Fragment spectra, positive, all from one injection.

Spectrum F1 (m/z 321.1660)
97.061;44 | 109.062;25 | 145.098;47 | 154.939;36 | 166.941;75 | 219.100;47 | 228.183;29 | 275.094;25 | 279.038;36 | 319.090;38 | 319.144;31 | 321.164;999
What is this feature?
Tentative composition C16H26NaO5+. This ion alone may not settle the call. RT 276 s.

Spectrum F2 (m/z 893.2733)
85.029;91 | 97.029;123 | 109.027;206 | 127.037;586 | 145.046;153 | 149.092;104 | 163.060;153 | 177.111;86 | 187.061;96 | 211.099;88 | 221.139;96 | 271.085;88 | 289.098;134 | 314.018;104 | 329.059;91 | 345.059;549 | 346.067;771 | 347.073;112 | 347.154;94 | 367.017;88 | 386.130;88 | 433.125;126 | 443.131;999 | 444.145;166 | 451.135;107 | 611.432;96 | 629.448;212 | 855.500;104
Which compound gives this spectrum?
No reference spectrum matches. No confident formula. Low-mass fragments fit 97.029 C5H5O2+, 85.029 C4H5O2+. RT 277 s.

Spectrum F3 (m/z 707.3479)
111.080;87 = C7H11O+ | 133.068;69 | 137.093;76 | 193.120;322 = C12H17O2+ | 211.134;116 | 223.130;74 = C13H19O3+ | 227.141;81 = C16H19O+ | 229.138;83 | 273.187;128 | 275.087;76 = C15H15O5+ | 285.167;719 = C15H25O5+ | 286.170;293 | 291.196;470 = C18H27O3+ | 292.197;172 | 301.166;112 | 365.233;999 = C21H33O5+ | 366.233;307 | 366.268;110 | 383.249;110 | 429.208;130 = C21H33O9+ | 430.210;78 | 509.248;101 | 511.286;107 = C27H43O9+ (loss of C6H12O7) | 527.288;190 | 528.288;85 | 673.431;76 | 705.438;81 | 707.358;130
Best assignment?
Tentative composition C33H55O16+. A better scan would help confirm this. RT 277 s.

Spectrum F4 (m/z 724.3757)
84.052;77 | 97.022;120 | 167.103;91 | 195.137;128 = C12H19O2+ | 202.074;85 | 227.126;114 = C12H19O4+ | 243.092;83 | 244.124;102 | 285.163;122 = C22H21+ | 286.171;97 | 291.190;518 | 292.089;108 | 292.196;128 | 321.182;85 = C22H25O2+ | 349.243;159 | 365.232;999 = C21H33O5+ | 366.235;319 | 367.246;196 = C21H35O5+ | 383.251;185 | 420.031;83 | 430.213;102 | 527.286;145 | 549.260;83 | 588.725;120 | 660.707;100 | 680.309;88 = C30H50NO16+ (loss of C3H8) | 716.279;100 | 722.841;80
What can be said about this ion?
Tentative composition C33H58NO16+. This ion alone may not settle the call. RT 277 s.

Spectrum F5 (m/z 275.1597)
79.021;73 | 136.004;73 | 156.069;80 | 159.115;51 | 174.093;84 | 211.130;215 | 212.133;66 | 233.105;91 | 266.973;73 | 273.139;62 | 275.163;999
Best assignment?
The ion is C15H24NaO3+. This ion alone may not settle the call. RT 278 s.

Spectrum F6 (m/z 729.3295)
85.026;95 | 121.066;95 | 143.070;79 = C7H11O3+ | 149.053;95 | 152.104;98 | 185.009;114 | 243.071;98 = C7H15O9+ | 260.136;98 | 287.180;76 | 307.094;79 | 309.221;89 = C22H29O+ | 365.123;105 | 368.146;79 | 391.165;117 | 392.159;95 | 430.712;92 | 454.721;101 | 478.122;79 | 508.707;76 | 536.281;108 | 567.273;403 = C27H44NaO11+ (loss of C6H10O5) | 567.791;92 | 611.598;79 | 630.267;127 | 633.251;92 | 711.352;105 | 726.391;82 | 729.331;999 = C33H54NaO16+ (precursor)
Which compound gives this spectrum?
Tentative composition C33H54NaO16+. This ion alone may not settle the call. RT 279 s.

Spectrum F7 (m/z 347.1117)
117.068;60 = C9H9+ | 150.065;105 | 159.109;117 | 160.084;89 | 165.012;109 | 182.022;145 | 188.064;89 | 197.042;999 = C9H9O5+ (loss of C9H10O2) | 198.050;205 | 207.138;105 | 231.085;60 = C10H15O6+ (loss of C8H4O) | 245.108;113 | 251.072;109 | 255.186;77 | 257.083;81 | 270.086;89 | 275.172;64 | 276.204;117 | 284.955;81 | 289.026;93 | 302.012;85 | 345.193;113 | 345.251;48 | 347.113;983 = C18H19O7+ (precursor)
Annotation?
Tentative composition C18H19O7+. A better scan would help confirm this. RT 281 s.
Structure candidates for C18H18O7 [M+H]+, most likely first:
- COc1ccc(C2CC(=O)c3c(cc(OC)c(O)c3OC)O2)cc1O: 0.14
- 5,2'-Dihydroxy-6,7,6'-trimethoxyflavanone, COc1cc2c(c(O)c1OC)C(=O)CC(c1c(O)cccc1OC)O2: 0.06
- 3',5-Dihydroxy-4',6,7-trimethoxyflavanone, COc1ccc(C2CC(=O)c3c(cc(OC)c(OC)c3O)O2)cc1O: 0.05
- Agestricin D, COc1cc(C2CC(=O)c3c(cc(OC)c(O)c3OC)O2)ccc1O: 0.03
- other: 0.72

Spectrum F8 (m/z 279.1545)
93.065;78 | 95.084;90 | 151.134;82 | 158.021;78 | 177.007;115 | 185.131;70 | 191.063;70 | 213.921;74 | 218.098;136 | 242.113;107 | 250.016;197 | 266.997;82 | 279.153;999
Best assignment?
Tentative composition C14H24NaO4+. This ion alone may not settle the call. RT 282 s.

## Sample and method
Source: Citrus sinensis
Acquired on: maXis 4G
Extract: ethanol (100%)
Material: leaf
Data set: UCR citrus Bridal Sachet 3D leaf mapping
Keywords: citrus, orange, HLB, greening, leaf
MassIVE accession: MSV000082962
